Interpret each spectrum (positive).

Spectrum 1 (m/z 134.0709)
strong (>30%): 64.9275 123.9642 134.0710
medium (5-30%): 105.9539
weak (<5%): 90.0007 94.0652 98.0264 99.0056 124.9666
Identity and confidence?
The ion is C7H8N3+. Much of the strong signal is not assigned to this ion. RT = 12.7 min

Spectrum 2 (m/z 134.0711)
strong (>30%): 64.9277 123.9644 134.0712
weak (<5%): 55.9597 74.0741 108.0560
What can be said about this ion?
Tentative composition C7H8N3+. RT = 11.5 min

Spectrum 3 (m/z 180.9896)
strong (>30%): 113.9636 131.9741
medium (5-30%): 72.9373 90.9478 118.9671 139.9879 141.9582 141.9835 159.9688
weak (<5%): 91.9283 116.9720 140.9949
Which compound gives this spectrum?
Likely inorganic or metal-containing ion. RT = 10.8 min

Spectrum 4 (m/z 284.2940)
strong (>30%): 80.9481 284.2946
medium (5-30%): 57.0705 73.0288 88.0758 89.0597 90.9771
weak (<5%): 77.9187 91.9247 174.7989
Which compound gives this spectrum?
Tentative composition C18H38NO+. RT = 9.2 min

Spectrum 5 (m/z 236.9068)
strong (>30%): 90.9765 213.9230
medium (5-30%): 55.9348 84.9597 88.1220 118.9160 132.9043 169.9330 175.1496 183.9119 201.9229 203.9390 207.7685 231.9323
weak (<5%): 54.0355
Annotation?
Likely inorganic or metal-containing ion. RT = 13.4 min

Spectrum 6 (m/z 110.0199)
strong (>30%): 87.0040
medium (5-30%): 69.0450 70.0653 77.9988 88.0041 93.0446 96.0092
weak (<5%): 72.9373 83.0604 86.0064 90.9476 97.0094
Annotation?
Unknown. RT = 12.8 min

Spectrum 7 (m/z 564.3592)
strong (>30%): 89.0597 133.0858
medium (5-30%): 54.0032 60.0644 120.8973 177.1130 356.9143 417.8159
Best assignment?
No annotation. RT = 4.1 min

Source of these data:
Acquired on: Q Exactive
Run type: blank
Method: Kinetex 2.6 um C18
Study: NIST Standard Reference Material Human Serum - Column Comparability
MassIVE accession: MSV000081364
